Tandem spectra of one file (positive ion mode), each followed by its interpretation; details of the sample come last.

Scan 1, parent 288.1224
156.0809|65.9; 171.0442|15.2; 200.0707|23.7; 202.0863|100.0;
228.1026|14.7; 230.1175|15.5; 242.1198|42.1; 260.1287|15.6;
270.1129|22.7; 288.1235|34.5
Best ion formula, uncertain: C16H18NO4+. Retention time: 11.1 min.
Peak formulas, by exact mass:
- 156.0809 C11H10N+
- 171.0442 C11H7O2+
- 200.0707 C12H10NO2+ loss of C4H8O2
- 202.0863 C12H12NO2+ loss of C4H6O2
- 228.1026 C14H14NO2+ loss of C2H4O2
- 230.1175 C14H16NO2+ loss of C2H2O2
- 260.1287 C15H18NO3+ loss of CO
- 270.1129 C16H16NO3+ loss of H2O
- 288.1235 C16H18NO4+ (precursor)

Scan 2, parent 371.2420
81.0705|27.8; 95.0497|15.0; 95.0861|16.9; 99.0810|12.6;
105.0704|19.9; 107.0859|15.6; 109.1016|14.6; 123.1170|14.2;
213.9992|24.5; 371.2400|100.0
Small ions: 123.1170 C9H15+, 109.1016 C8H13+, 107.0859 C8H11+, 105.0704 C8H9+, 99.0810 C6H11O+, 95.0861 C7H11+, 95.0497 C6H7O+, 81.0705 C6H9+. Formula: undetermined. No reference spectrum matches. Retention time: 11.2 min.

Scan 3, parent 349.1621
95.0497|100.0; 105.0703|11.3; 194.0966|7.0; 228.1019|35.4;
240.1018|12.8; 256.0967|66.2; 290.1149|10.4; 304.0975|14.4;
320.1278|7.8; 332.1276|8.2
Small ions: 105.0703 C8H9+, 95.0497 C6H7O+. Formula: undetermined. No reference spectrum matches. Retention time: 11.2 min.

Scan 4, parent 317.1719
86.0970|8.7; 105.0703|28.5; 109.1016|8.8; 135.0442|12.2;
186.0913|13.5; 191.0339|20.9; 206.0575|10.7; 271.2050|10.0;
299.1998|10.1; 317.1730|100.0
Small ions: 109.1016 C8H13+, 105.0703 C8H9+, 86.0970 C5H12N+. Formula: undetermined. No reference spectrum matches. Retention time: 11.2 min.

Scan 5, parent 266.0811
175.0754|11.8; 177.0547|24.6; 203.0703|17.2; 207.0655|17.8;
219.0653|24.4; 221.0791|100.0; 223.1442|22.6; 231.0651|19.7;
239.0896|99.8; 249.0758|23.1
Best ion formula, uncertain: C16H12NO3+. Much of the strong signal is not assigned to this ion. Retention time: 11.2 min.

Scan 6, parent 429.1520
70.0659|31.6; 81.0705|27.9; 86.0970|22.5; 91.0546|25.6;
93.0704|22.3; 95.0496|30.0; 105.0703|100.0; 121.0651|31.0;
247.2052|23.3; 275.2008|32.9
Small ions: 121.0651 C8H9O+, 105.0703 C8H9+, 95.0496 C6H7O+, 93.0704 C7H9+, 91.0546 C7H7+, 86.0970 C5H12N+, 81.0705 C6H9+, 70.0659 C4H8N+. Formula: undetermined. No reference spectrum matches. Retention time: 11.2 min.

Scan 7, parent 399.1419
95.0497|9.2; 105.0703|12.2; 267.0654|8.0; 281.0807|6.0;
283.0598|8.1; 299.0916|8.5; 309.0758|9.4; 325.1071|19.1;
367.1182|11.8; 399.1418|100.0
Small ions: 105.0703 C8H9+, 95.0497 C6H7O+. Formula: undetermined. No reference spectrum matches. Retention time: 11.3 min.

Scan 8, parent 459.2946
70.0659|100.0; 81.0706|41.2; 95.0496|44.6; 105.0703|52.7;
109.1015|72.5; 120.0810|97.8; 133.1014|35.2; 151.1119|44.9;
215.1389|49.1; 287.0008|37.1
Small ions: 151.1119 C10H15O+, 133.1014 C10H13+, 120.0810 C8H10N+, 109.1015 C8H13+, 105.0703 C8H9+, 95.0496 C6H7O+, 81.0706 C6H9+, 70.0659 C4H8N+. Formula: undetermined. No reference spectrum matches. Retention time: 11.4 min.

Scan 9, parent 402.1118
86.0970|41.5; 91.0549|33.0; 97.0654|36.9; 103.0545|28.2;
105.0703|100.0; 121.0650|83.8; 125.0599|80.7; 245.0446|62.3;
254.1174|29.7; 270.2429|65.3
Formula candidates: C19H20N3O5S+, score 0.83. If right, neutral C19H19N3O5S, [M+H]+. Assuming C19H20N3O5S+: assigned ions: 254.1174 C16H16NO2+, 245.0446 C13H9O5+, 125.0599 C7H9O2+, 121.0650 C8H9O+, 105.0703 C8H9+, 103.0545 C8H7+, 97.0654 C6H9O+, 91.0549 C7H7+, 86.0970 C5H12N+. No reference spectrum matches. Retention time: 11.4 min.

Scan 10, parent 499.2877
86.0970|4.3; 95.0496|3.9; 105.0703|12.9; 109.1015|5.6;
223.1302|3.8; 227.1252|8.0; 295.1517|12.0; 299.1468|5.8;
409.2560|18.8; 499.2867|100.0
Small ions: 109.1015 C8H13+, 105.0703 C8H9+, 95.0496 C6H7O+, 86.0970 C5H12N+. Formula: undetermined. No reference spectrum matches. Retention time: 11.4 min.

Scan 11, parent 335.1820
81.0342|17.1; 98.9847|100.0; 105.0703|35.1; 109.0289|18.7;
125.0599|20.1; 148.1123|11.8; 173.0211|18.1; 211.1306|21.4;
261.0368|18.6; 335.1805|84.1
Small ions: 125.0599 C7H9O2+, 109.0289 C6H5O2+, 105.0703 C8H9+, 81.0342 C5H5O+. Formula: undetermined. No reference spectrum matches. Retention time: 11.4 min.

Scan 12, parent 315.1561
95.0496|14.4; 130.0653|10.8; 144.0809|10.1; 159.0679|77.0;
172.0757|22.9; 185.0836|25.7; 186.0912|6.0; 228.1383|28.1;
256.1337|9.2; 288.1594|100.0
Best ion formula, uncertain: C17H24NaO4+. This ion alone may not settle the call. Much of the strong signal is not assigned to this ion. Retention time: 11.4 min.

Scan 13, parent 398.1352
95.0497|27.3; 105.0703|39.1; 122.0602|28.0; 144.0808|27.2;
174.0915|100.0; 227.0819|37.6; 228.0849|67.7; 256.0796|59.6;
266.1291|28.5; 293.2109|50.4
Small ions: 144.0808 C10H10N+, 122.0602 C7H8NO+, 105.0703 C8H9+, 95.0497 C6H7O+. Formula: undetermined. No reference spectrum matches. Retention time: 11.5 min.

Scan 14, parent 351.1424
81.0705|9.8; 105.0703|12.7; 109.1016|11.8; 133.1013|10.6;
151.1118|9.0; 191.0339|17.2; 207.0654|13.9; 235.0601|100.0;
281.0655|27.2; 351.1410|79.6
Small ions: 151.1118 C10H15O+, 133.1013 C10H13+, 109.1016 C8H13+, 105.0703 C8H9+, 81.0705 C6H9+. Formula: undetermined. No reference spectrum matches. Retention time: 11.5 min.

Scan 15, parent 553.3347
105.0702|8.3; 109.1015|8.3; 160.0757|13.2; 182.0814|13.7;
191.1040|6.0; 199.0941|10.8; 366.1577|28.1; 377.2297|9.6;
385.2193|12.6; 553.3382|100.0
Small ions: 160.0757 C10H10NO+, 109.1015 C8H13+, 105.0702 C8H9+. Formula: undetermined. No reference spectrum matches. Retention time: 11.5 min.

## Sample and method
Source given for the study: Streptomyces
Instrument: Q Exactive
Sample metadata: genotype: wild type; extract: methanol
Title: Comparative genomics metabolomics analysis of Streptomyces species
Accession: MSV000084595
